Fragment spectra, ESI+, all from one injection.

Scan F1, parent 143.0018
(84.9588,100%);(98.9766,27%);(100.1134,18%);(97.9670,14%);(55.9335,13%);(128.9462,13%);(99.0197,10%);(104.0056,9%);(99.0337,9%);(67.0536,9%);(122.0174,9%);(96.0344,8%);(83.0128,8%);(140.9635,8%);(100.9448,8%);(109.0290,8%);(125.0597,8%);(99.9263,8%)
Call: Fragments with one fitting formula: 83.0128 C4H3O2+. Observed at 33 s.

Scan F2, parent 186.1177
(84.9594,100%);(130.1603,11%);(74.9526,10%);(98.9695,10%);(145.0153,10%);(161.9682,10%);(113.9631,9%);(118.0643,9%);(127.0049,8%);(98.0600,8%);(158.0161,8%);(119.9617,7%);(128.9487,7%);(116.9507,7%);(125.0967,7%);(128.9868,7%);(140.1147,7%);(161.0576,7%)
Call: No confident match or formula. Observed at 34 s.

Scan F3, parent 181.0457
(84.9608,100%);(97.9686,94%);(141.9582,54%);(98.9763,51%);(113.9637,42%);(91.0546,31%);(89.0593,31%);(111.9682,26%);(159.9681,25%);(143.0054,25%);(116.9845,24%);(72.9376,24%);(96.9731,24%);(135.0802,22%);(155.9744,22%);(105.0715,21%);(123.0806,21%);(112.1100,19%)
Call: Fragments with one fitting formula: 89.0593 C4H9O2+. Observed at 36 s.

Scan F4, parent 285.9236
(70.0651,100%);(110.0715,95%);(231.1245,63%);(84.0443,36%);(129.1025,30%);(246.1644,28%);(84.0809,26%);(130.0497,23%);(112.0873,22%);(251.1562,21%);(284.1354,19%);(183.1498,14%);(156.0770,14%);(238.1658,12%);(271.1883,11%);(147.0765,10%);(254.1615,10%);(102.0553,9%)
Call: Fragments with one fitting formula: 84.0809 C5H10N+, 84.0443 C4H6NO+, 70.0651 C4H8N+. Observed at 37 s.

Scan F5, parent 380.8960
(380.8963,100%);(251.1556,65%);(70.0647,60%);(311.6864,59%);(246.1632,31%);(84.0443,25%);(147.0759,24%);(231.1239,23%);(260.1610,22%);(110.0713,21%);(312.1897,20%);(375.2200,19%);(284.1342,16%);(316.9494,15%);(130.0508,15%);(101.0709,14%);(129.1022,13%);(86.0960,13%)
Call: Fragments with one fitting formula: 147.0759 C5H11N2O3+, 101.0709 C4H9N2O+, 86.0960 C5H12N+, 84.0443 C4H6NO+, 70.0647 C4H8N+. Observed at 37 s.

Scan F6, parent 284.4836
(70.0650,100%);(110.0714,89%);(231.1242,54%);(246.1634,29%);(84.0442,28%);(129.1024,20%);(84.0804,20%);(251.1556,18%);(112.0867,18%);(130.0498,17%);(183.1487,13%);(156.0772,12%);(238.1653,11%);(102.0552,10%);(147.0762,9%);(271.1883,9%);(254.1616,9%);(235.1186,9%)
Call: Fragments with one fitting formula: 84.0804 C5H10N+, 84.0442 C4H6NO+, 70.0650 C4H8N+. Observed at 38 s.

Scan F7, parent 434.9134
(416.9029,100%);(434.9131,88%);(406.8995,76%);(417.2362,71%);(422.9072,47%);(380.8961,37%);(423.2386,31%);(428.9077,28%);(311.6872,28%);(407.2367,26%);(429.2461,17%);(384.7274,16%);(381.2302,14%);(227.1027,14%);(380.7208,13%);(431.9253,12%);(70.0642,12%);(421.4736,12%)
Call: Losses from the precursor: H2O to 416.9029. Fragments with one fitting formula: 70.0642 C4H8N+. Observed at 38 s.

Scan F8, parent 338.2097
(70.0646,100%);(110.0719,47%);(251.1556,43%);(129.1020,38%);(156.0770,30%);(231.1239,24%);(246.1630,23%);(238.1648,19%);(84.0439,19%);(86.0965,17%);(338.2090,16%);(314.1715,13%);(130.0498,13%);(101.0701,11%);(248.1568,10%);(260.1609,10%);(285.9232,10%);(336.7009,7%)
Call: Fragments with one fitting formula: 130.0498 C5H8NO3+, 101.0701 C4H9N2O+, 86.0965 C5H12N+, 84.0439 C4H6NO+, 70.0646 C4H8N+. Observed at 39 s.

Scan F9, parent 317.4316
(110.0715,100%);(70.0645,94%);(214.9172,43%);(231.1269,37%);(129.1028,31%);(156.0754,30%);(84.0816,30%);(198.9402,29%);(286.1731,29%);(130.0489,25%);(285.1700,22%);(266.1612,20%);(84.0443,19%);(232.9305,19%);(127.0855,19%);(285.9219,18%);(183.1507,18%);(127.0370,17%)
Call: Fragments with one fitting formula: 84.0816 C5H10N+, 84.0443 C4H6NO+, 70.0645 C4H8N+. Observed at 39 s.

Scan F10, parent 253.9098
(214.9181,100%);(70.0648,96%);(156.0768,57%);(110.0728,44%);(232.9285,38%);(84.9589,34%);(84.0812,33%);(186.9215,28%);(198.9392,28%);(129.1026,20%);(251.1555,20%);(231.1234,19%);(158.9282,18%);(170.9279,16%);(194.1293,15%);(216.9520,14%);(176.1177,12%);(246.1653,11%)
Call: No confident match or formula. Observed at 41 s.

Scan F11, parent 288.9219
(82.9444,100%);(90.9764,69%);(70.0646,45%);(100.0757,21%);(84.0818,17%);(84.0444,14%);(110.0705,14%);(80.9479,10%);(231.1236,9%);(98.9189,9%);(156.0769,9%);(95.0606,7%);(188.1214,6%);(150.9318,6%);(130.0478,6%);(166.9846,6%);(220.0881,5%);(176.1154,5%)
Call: Fragments with one fitting formula: 84.0818 C5H10N+, 84.0444 C4H6NO+, 70.0646 C4H8N+. Observed at 43 s.

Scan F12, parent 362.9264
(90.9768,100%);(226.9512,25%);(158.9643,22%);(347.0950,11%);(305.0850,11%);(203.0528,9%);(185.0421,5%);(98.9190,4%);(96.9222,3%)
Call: Reads as inorganic or metal-containing ion. Estimated probability 0.80. Observed at 43 s.

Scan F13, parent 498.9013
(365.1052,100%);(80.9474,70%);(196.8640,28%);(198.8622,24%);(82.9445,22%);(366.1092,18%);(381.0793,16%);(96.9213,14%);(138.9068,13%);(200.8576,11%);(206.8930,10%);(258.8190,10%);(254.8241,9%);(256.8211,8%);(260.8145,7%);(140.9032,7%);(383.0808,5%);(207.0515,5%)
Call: Reads as inorganic or metal-containing ion. Estimated probability 0.80. Observed at 44 s.

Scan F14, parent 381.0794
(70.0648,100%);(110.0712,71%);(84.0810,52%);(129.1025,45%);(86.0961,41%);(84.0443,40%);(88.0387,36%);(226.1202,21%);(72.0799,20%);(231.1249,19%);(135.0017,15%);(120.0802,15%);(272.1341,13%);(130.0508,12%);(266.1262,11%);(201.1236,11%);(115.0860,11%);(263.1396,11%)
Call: Tentative formulas, best first: C14H17N6O3S2+ (score 0.08, explains 93%). Fragments with one fitting formula: 130.0508 C5H8NO3+, 129.1025 C6H13N2O+, 120.0802 C8H10N+, 115.0860 C5H11N2O+, 88.0387 C3H6NO2+, 86.0961 C5H12N+, 84.0810 C5H10N+, 84.0443 C4H6NO+, 72.0799 C4H10N+, 70.0648 C4H8N+. Observed at 45 s.

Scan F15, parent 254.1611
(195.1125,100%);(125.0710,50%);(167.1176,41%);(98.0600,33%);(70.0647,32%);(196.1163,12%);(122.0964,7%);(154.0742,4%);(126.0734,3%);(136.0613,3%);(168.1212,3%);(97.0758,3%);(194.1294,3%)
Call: Tentatively Verpacamide A, NC(N)=NCCCC1NC(=O)C2CCCN2C1=O or a related isomer (C11H19N5O2, [M+H]+). Class: Carboxylic acids and derivatives. Estimated probability 0.67. Observed at 47 s.
Structure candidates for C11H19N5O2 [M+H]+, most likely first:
  Verpacamide A, NC(N)=NCCCC1NC(=O)C2CCCN2C1=O (67%)
  something else (33%)
Assigned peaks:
  195.1125 C10H15N2O2+
  167.1176 C9H15N2O+
  125.0710 C6H9N2O+
  122.0964 C8H12N+
  98.0600 C5H8NO+
  70.0647 C4H8N+

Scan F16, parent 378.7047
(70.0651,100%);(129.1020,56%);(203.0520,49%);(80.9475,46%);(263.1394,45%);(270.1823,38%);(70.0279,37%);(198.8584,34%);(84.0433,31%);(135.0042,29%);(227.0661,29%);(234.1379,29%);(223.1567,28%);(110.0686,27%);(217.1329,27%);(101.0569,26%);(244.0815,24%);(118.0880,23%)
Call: Fragments with one fitting formula: 70.0651 C4H8N+, 70.0279 C3H4NO+. Observed at 48 s.

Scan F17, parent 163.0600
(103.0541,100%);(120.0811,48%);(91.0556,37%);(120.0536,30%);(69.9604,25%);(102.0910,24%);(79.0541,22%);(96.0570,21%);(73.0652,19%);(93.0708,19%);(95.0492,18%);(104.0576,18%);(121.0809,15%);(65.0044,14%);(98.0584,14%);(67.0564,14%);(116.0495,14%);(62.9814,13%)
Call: Losses from the precursor: HNCO to 120.0536. Fragments with one fitting formula: 93.0708 C7H9+, 73.0652 C4H9O+. Observed at 49 s.

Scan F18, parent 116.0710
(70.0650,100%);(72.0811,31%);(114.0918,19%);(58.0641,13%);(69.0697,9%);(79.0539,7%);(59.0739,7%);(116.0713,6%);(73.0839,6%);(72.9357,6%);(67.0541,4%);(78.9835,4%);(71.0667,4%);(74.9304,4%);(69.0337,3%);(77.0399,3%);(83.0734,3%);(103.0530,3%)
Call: [M+H]+ of C5H9NO2; best candidate, uncertain: Proline, O=C(O)C1CCCN1. Class: Carboxylic acids and derivatives. Estimated probability 0.64. Observed at 50 s.
Structure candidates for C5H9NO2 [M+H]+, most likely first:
  Proline, O=C(O)C1CCCN1 (64%)
  2-imino-3-methylbutanoic acid, CC(C)C(=N)C(=O)O (4%)
  2-(prop-1-enylamino)acetic acid, CC=CNCC(=O)O (3%)
  something else (29%)
Assigned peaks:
  116.0713 C5H10NO2+ precursor
  72.0811 C4H10N+
  70.0650 C4H8N+
  58.0641 C3H8N+

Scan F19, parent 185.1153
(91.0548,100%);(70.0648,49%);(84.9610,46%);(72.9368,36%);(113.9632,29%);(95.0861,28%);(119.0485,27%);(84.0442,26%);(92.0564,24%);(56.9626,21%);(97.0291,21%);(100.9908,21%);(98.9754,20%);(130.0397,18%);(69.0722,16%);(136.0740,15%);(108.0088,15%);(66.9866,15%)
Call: Unassigned. Observed at 50 s.

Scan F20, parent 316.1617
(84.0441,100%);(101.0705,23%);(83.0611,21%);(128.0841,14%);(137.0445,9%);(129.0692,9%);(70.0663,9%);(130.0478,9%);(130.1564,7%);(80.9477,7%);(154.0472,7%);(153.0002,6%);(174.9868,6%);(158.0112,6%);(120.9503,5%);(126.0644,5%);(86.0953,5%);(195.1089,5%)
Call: Best ion formula, uncertain: C12H22N5O5+. Class: Carboxylic acids and derivatives. Estimated probability 0.58. Observed at 51 s.
Structure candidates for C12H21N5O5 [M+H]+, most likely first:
  N2-Acetyl-glutaminyl-glutamamide, CC(=O)NC(CCC(N)=O)C(=O)NC(CCC(N)=O)C(N)=O (43%)
  something else (57%)
Assigned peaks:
  195.1089 C5H15N4O4+
  137.0445 C4H9O5+
  101.0705 C4H9N2O+
  86.0953 C5H12N+
  84.0441 C4H6NO+
  83.0611 C4H7N2+

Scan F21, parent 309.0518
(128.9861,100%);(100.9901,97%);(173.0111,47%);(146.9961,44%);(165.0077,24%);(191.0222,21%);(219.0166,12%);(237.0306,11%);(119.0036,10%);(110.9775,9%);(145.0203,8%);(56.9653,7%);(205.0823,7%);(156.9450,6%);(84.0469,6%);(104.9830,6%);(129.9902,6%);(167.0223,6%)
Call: Probably not a sample metabolite as such: calcium adduct ion, CaC9H17O9+. Estimated probability 0.72. Observed at 52 s.

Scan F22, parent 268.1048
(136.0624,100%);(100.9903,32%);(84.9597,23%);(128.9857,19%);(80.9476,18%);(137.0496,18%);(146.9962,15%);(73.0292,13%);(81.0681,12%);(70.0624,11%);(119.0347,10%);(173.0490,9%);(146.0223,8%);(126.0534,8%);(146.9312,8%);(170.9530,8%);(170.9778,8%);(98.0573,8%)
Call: C10H14N5O4+; most likely C10H13N5O4 as [M+H]+. No structure assigned. Much of the strong signal is not assigned to this ion. Observed at 52 s.

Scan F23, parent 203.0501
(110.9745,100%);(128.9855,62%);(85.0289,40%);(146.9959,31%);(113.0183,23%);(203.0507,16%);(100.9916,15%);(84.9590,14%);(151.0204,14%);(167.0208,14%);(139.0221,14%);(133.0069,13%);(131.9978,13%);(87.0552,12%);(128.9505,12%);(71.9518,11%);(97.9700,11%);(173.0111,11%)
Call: Fragments with one fitting formula: 87.0552 C3H7N2O+, 85.0289 C4H5O2+. Observed at 53 s.

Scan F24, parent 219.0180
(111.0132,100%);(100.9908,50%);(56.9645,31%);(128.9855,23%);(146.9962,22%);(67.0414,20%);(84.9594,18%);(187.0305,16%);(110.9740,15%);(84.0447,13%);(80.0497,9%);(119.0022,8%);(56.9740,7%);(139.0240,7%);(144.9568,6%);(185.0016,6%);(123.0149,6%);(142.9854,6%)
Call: Losses from the precursor: C6H10O5 to 56.9645. Fragments with one fitting formula: 84.0447 C4H6NO+, 80.0497 C5H6N+. Observed at 54 s.

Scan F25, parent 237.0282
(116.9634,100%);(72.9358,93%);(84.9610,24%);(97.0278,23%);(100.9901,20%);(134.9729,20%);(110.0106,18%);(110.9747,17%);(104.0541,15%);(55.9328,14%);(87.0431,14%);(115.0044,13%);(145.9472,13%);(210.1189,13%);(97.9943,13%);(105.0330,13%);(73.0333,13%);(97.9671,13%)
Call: Fragments with one fitting formula: 87.0431 C4H7O2+. Observed at 54 s.

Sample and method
Organism: Pseudomonas psychrophila
Preparation in this study: Culture on 10% cheese curd agar 3 days, acetonitrile extraction with sonication 1 h, dried, redissolved in methanol; UPLC C18, water/ACN 0.1% formic acid gradient 10-100% B; Bruker compact or Impact II qTOF.
Method: Bruker Impact II qTOF, 100% methanol
Strain: JB418
Extract: acetonitrile
Medium: 10% cheese curd agar
Data set: 20200311 Pseudomonas psychrophila sp JB418 MS2
